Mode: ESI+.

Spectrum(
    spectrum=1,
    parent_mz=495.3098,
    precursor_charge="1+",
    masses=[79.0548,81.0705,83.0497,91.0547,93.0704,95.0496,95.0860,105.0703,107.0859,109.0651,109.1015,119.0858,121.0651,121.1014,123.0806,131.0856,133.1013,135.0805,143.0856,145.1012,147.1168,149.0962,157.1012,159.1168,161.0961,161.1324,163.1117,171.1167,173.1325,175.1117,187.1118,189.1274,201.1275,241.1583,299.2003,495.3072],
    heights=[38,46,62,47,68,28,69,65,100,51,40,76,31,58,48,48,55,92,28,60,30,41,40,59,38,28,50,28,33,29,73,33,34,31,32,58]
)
Formula candidates: C31H43O5+, score 0.78; C23H47N2O7S+, score 0.13. Under C31H43O5+: fragments: 299.2003 C20H27O2+, 241.1583 C17H21O+, 201.1275 C14H17O+, 189.1274 C13H17O+, 187.1118 C13H15O+, 175.1117 C12H15O+, 173.1325 C13H17+, 171.1167 C13H15+, 163.1117 C11H15O+, 161.1324 C12H17+, 161.0961 C11H13O+, 159.1168 C12H15+, 157.1012 C12H13+, 149.0962 C10H13O+, 147.1168 C11H15+, 145.1012 C11H13+, 143.0856 C11H11+, 135.0805 C9H11O+, 133.1013 C10H13+, 131.0856 C10H11+, 123.0806 C8H11O+, 121.1014 C9H13+, 121.0651 C8H9O+, 119.0858 C9H11+, 109.1015 C8H13+, 109.0651 C7H9O+, 107.0859 C8H11+, 105.0703 C8H9+, 95.0860 C7H11+, 95.0496 C6H7O+, 93.0704 C7H9+, 91.0547 C7H7+, 83.0497 C5H7O+, 81.0705 C6H9+, 79.0548 C6H7+. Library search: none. Elutes at 12.0 min.

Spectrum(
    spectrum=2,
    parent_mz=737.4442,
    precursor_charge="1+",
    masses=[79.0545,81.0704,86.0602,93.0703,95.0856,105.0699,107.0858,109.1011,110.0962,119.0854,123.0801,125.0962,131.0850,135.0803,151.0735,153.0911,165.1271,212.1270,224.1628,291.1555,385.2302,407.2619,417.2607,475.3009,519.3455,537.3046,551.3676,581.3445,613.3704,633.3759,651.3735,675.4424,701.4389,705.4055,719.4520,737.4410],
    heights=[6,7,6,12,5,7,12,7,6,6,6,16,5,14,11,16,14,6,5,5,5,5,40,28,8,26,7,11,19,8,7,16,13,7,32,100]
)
Small ions: 153.0911 C9H13O2+, 135.0803 C9H11O+, 125.0962 C8H13O+, 119.0854 C9H11+, 110.0962 C7H12N+, 109.1011 C8H13+, 107.0858 C8H11+, 105.0699 C8H9+, 95.0856 C7H11+, 93.0703 C7H9+, 86.0602 C4H8NO+, 81.0704 C6H9+, 79.0545 C6H7+. No confident formula. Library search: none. Elutes at 11.5 min.

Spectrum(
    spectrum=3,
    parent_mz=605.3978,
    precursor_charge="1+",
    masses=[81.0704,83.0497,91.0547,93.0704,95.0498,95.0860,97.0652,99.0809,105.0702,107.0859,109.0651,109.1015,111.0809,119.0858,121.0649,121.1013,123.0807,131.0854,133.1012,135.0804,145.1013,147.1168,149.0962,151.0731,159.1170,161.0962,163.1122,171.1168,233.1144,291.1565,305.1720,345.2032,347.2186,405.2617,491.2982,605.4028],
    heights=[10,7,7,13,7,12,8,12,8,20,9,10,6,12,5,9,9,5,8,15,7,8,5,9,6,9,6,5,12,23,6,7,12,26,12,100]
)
Small ions: 171.1168 C13H15+, 163.1122 C11H15O+, 159.1170 C12H15+, 149.0962 C10H13O+, 147.1168 C11H15+, 145.1013 C11H13+, 135.0804 C9H11O+, 133.1012 C10H13+, 131.0854 C10H11+, 123.0807 C8H11O+, 121.1013 C9H13+, 121.0649 C8H9O+, 119.0858 C9H11+, 111.0809 C7H11O+, 109.1015 C8H13+, 109.0651 C7H9O+, 107.0859 C8H11+, 105.0702 C8H9+, 99.0809 C6H11O+, 97.0652 C6H9O+, 95.0860 C7H11+, 93.0704 C7H9+, 91.0547 C7H7+, 81.0704 C6H9+. Possible markers: 91.0547 (benzyl or tropylium). No confident formula. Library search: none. Elutes at 11.8 min.

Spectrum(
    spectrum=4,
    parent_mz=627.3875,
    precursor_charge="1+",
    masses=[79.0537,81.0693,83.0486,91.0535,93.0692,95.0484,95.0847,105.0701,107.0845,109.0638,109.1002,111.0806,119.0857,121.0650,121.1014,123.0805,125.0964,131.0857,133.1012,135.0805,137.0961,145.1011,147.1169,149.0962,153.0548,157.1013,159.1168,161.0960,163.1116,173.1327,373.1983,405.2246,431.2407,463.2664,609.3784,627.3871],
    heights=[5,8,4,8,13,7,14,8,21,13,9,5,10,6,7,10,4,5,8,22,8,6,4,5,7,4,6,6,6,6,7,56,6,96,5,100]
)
Small ions: 173.1327 C13H17+, 163.1116 C11H15O+, 161.0960 C11H13O+, 159.1168 C12H15+, 153.0548 C8H9O3+, 149.0962 C10H13O+, 145.1011 C11H13+, 137.0961 C9H13O+, 135.0805 C9H11O+, 133.1012 C10H13+, 123.0805 C8H11O+, 121.1014 C9H13+, 121.0650 C8H9O+, 119.0857 C9H11+, 105.0701 C8H9+. Formula candidates: C35H56NaO8+, score 0.08. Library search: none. Elutes at 11.7 min.

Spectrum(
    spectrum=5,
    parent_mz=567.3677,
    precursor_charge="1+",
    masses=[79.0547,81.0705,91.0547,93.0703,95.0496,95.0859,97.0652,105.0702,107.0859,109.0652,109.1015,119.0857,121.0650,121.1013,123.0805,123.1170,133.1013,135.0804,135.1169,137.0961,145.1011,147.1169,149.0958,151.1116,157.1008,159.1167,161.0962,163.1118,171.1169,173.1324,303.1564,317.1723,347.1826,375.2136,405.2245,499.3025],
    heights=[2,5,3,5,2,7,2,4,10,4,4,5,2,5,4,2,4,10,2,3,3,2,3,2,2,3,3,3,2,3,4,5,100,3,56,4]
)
The ion is C35H51O6+. This ion alone may not settle the call. Elutes at 11.9 min.

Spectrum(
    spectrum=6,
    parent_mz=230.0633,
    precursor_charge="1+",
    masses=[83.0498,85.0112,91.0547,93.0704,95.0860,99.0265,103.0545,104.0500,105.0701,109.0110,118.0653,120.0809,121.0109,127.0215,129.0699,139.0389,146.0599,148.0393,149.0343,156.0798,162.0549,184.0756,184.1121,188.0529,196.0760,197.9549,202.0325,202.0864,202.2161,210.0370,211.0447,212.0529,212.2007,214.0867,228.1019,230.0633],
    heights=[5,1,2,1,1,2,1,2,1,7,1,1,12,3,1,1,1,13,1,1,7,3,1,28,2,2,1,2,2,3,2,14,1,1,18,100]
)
Likely formula C13H11NOS ([M+H]+, ion C13H12NOS+). (p = 0.71). Elutes at 11.4 min.
Structure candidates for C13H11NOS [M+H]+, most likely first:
- CC(=O)C=Cc1csc(-c2ccccc2)n1 (in silico): 7%
- 2-phenyl-5,6-dihydro-4H-1,3-benzothiazol-7-one, O=C1CCCc2nc(-c3ccccc3)sc21: 7%
- 2-phenyl-6,7-dihydro-5H-1,3-benzothiazol-4-one, O=C1CCCc2sc(-c3ccccc3)nc21: 6%
- not listed: 80%
Fragment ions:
- 230.0633 C13H12NOS+ precursor
- 212.0529 C13H10NS+ loss of H2O
- 202.0325 C11H8NOS+ loss of C2H4
- 196.0760 C13H10NO+ loss of H2S
- 188.0529 C11H10NS+ loss of C2H2O
- 184.0756 C12H10NO+ loss of CH2S
- 127.0215 C6H7OS+
- 121.0109 C7H5S+
- 118.0653 C8H8N+
- 109.0110 C6H5S+
- 104.0500 C7H6N+
- 99.0265 C5H7S+
- 91.0547 C7H7+
- 85.0112 C4H5S+
- 83.0498 C5H7O+

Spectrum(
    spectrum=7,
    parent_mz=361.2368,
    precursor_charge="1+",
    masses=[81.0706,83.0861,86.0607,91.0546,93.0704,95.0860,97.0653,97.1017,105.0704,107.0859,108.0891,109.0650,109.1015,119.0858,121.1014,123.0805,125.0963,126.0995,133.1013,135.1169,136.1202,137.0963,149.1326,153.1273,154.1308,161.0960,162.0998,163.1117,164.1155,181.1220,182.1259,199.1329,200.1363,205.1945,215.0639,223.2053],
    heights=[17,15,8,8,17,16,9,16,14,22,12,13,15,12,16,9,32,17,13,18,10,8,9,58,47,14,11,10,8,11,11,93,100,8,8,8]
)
Small ions: 163.1117 C11H15O+, 161.0960 C11H13O+, 153.1273 C10H17O+, 149.1326 C11H17+, 137.0963 C9H13O+, 135.1169 C10H15+, 133.1013 C10H13+, 125.0963 C8H13O+, 123.0805 C8H11O+, 121.1014 C9H13+, 119.0858 C9H11+, 109.1015 C8H13+, 109.0650 C7H9O+, 107.0859 C8H11+, 105.0704 C8H9+, 97.1017 C7H13+, 97.0653 C6H9O+, 95.0860 C7H11+, 93.0704 C7H9+, 91.0546 C7H7+, 83.0861 C6H11+. No confident formula. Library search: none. Elutes at 11.7 min.

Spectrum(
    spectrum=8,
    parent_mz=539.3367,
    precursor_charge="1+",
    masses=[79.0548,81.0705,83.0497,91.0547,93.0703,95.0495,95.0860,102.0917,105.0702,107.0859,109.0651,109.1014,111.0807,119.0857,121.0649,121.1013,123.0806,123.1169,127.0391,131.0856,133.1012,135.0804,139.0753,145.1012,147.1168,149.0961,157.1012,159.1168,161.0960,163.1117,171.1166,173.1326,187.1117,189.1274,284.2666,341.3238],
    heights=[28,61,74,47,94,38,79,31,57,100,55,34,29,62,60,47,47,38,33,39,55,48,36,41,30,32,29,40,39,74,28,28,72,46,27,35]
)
Best ion formula, uncertain: C33H47O6+. (p = 0.79). Elutes at 11.3 min.
Fragment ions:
- 189.1274 C13H17O+
- 187.1117 C13H15O+
- 173.1326 C13H17+
- 171.1166 C13H15+
- 163.1117 C11H15O+
- 161.0960 C11H13O+
- 159.1168 C12H15+
- 157.1012 C12H13+
- 149.0961 C10H13O+
- 147.1168 C11H15+
- 145.1012 C11H13+
- 139.0753 C8H11O2+
- 135.0804 C9H11O+
- 133.1012 C10H13+
- 131.0856 C10H11+
- 127.0391 C6H7O3+
- 123.1169 C9H15+
- 123.0806 C8H11O+
- 121.1013 C9H13+
- 121.0649 C8H9O+
- 119.0857 C9H11+
- 111.0807 C7H11O+
- 109.1014 C8H13+
- 109.0651 C7H9O+
- 107.0859 C8H11+
- 105.0702 C8H9+
- 95.0860 C7H11+
- 95.0495 C6H7O+
- 93.0703 C7H9+
- 91.0547 C7H7+
- 83.0497 C5H7O+
- 81.0705 C6H9+
- 79.0548 C6H7+

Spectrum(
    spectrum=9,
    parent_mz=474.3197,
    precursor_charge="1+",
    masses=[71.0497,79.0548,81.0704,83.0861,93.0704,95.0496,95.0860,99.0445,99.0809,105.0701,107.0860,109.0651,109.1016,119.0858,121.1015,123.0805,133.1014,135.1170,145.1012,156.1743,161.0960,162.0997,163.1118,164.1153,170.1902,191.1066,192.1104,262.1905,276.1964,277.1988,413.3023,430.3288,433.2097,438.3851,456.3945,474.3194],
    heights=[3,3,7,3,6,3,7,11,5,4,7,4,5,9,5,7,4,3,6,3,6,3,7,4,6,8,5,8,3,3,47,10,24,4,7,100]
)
Small ions: 170.1902 C11H24N+, 163.1118 C11H15O+, 161.0960 C11H13O+, 145.1012 C11H13+, 135.1170 C10H15+, 133.1014 C10H13+, 123.0805 C8H11O+, 121.1015 C9H13+, 119.0858 C9H11+, 109.1016 C8H13+, 109.0651 C7H9O+, 107.0860 C8H11+, 105.0701 C8H9+, 99.0809 C6H11O+, 99.0445 C5H7O2+, 95.0860 C7H11+, 95.0496 C6H7O+, 93.0704 C7H9+, 83.0861 C6H11+, 81.0704 C6H9+, 71.0497 C4H7O+. No confident formula. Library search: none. Elutes at 11.8 min.

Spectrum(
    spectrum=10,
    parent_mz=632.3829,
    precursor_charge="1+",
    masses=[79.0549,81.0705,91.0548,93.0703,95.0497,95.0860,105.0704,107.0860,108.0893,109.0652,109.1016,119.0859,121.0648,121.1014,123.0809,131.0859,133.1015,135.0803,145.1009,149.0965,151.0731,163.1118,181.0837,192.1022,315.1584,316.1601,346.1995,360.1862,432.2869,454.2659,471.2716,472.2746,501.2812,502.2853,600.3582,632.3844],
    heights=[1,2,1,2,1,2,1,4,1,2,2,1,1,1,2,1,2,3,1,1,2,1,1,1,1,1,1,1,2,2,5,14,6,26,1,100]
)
Small ions: 135.0803 C9H11O+, 133.1015 C10H13+, 123.0809 C8H11O+, 121.1014 C9H13+, 119.0859 C9H11+, 109.1016 C8H13+, 109.0652 C7H9O+, 107.0860 C8H11+, 105.0704 C8H9+, 95.0860 C7H11+, 93.0703 C7H9+. No confident formula. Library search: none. Elutes at 11.5 min.

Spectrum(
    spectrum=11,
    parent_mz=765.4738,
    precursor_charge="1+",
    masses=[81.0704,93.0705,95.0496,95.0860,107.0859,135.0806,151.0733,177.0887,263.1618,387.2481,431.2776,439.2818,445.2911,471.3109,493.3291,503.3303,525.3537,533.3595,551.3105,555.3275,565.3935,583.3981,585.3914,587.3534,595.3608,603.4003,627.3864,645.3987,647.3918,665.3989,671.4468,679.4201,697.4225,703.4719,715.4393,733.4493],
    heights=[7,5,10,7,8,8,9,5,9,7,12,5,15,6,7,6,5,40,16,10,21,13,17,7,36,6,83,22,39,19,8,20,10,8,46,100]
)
Losses from the precursor: CH4O to 733.4493. Small ions: 135.0806 C9H11O+, 107.0859 C8H11+, 95.0860 C7H11+, 95.0496 C6H7O+, 81.0704 C6H9+. No confident formula. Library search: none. Elutes at 11.8 min.

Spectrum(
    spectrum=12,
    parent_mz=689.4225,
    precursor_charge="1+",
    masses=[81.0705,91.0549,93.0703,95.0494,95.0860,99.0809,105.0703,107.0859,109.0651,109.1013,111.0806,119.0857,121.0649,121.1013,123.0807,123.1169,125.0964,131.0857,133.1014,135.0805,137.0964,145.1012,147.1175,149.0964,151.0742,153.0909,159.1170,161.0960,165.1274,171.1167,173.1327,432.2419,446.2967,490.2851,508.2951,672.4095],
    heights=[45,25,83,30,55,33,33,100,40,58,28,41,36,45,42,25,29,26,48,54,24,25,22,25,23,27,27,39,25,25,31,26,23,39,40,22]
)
Small ions: 173.1327 C13H17+, 171.1167 C13H15+, 165.1274 C11H17O+, 161.0960 C11H13O+, 159.1170 C12H15+, 149.0964 C10H13O+, 147.1175 C11H15+, 145.1012 C11H13+, 137.0964 C9H13O+, 135.0805 C9H11O+, 133.1014 C10H13+, 131.0857 C10H11+, 125.0964 C8H13O+, 123.1169 C9H15+, 123.0807 C8H11O+, 121.1013 C9H13+, 121.0649 C8H9O+, 119.0857 C9H11+, 111.0806 C7H11O+, 109.1013 C8H13+, 109.0651 C7H9O+, 107.0859 C8H11+, 105.0703 C8H9+, 99.0809 C6H11O+, 95.0860 C7H11+, 95.0494 C6H7O+, 93.0703 C7H9+, 81.0705 C6H9+. Formula candidates: C34H61N2O12+, score 0.10. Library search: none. Elutes at 11.7 min.

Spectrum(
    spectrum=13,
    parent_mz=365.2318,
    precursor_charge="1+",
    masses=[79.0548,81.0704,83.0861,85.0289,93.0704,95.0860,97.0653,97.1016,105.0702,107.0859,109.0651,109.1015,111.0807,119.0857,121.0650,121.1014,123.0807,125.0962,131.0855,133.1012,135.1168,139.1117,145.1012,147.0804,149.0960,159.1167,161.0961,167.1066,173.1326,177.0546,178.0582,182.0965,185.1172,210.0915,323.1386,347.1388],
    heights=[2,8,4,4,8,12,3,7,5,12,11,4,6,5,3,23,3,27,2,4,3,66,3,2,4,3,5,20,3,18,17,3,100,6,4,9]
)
The ion is C21H33O5+. This scan alone may not settle the call. (p = 0.96). Elutes at 12.0 min.
Fragment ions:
- 185.1172 C10H17O3+
- 177.0546 C10H9O3+
- 167.1066 C10H15O2+
- 161.0961 C11H13O+
- 139.1117 C9H15O+
- 133.1012 C10H13+
- 125.0962 C8H13O+
- 121.1014 C9H13+
- 119.0857 C9H11+
- 111.0807 C7H11O+
- 109.0651 C7H9O+
- 107.0859 C8H11+
- 105.0702 C8H9+
- 97.1016 C7H13+
- 95.0860 C7H11+
- 93.0704 C7H9+
- 83.0861 C6H11+
- 81.0704 C6H9+

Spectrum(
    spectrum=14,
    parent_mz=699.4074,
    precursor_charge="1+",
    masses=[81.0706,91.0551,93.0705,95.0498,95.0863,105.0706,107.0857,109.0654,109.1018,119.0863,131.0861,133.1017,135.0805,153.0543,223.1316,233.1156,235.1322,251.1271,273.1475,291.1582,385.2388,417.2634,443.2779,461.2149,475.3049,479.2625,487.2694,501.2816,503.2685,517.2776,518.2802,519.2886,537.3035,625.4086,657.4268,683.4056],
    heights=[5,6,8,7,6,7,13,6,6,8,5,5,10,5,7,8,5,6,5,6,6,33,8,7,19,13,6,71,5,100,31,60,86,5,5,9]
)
Likely formula C38H60O10 ([M+Na]+, ion C38H60NaO10+). This scan alone may not settle the call. (p = 0.81). Elutes at 11.9 min.
Fragment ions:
- 625.4086 C36H58NaO7+ loss of C2H2O3
- 537.3035 C27H46NaO9+
- 517.2776 C27H42NaO8+
- 501.2816 C27H42NaO7+
- 487.2694 C28H39O7+
- 479.2625 C24H40NaO8+
- 461.2149 C23H34NaO8+
- 443.2779 C25H40NaO5+
- 417.2634 C25H37O5+
- 385.2388 C24H33O4+
- 273.1475 C15H22NaO3+
- 235.1322 C14H19O3+
- 233.1156 C12H18NaO3+
- 223.1316 C11H20NaO3+
- 153.0543 C8H9O3+
- 135.0805 C9H11O+
- 133.1017 C10H13+
- 131.0861 C10H11+
- 119.0863 C9H11+
- 109.1018 C8H13+
- 109.0654 C7H9O+
- 107.0857 C8H11+
- 105.0706 C8H9+
- 95.0863 C7H11+
- 95.0498 C6H7O+
- 93.0705 C7H9+
- 91.0551 C7H7+
- 81.0706 C6H9+

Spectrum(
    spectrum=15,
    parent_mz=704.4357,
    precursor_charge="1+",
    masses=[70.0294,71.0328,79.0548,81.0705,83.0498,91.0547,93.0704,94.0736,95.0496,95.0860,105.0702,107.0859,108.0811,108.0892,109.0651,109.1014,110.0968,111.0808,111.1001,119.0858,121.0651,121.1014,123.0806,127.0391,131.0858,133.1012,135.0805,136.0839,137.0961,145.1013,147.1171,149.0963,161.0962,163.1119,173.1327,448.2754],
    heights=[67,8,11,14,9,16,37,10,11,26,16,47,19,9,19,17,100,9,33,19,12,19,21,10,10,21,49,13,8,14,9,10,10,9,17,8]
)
Best ion formula, uncertain: C39H62NO10+. (p = 0.51). Elutes at 12.1 min.
Fragment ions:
- 173.1327 C13H17+
- 163.1119 C11H15O+
- 161.0962 C11H13O+
- 149.0963 C10H13O+
- 147.1171 C11H15+
- 145.1013 C11H13+
- 137.0961 C9H13O+
- 135.0805 C9H11O+
- 133.1012 C10H13+
- 131.0858 C10H11+
- 127.0391 C6H7O3+
- 123.0806 C8H11O+
- 121.1014 C9H13+
- 121.0651 C8H9O+
- 119.0858 C9H11+
- 111.0808 C7H11O+
- 110.0968 C7H12N+
- 109.1014 C8H13+
- 109.0651 C7H9O+
- 108.0811 C7H10N+
- 107.0859 C8H11+
- 105.0702 C8H9+
- 95.0860 C7H11+
- 95.0496 C6H7O+
- 93.0704 C7H9+
- 91.0547 C7H7+
- 83.0498 C5H7O+
- 81.0705 C6H9+
- 79.0548 C6H7+
- 70.0294 C3H4NO+

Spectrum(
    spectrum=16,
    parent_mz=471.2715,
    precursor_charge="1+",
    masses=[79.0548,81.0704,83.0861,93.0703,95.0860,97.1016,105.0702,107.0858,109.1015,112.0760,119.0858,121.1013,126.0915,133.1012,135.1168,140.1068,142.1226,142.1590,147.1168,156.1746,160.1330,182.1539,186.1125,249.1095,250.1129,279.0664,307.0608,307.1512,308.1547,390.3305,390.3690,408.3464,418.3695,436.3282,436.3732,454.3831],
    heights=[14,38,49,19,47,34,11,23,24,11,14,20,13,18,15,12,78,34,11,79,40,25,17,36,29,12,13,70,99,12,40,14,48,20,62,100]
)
Small ions: 160.1330 C8H18NO2+, 156.1746 C10H22N+, 147.1168 C11H15+, 142.1590 C9H20N+, 142.1226 C8H16NO+, 140.1068 C8H14NO+, 135.1168 C10H15+, 133.1012 C10H13+, 126.0915 C7H12NO+, 121.1013 C9H13+, 119.0858 C9H11+, 112.0760 C6H10NO+, 109.1015 C8H13+, 107.0858 C8H11+, 105.0702 C8H9+, 97.1016 C7H13+, 95.0860 C7H11+, 93.0703 C7H9+, 83.0861 C6H11+, 81.0704 C6H9+, 79.0548 C6H7+. No confident formula. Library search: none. Elutes at 11.5 min.

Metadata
Organism: Streptomyces scabies
Instrument: Q Exactive
Genotype: wild type
Medium: MYM
Extract: methanol
Data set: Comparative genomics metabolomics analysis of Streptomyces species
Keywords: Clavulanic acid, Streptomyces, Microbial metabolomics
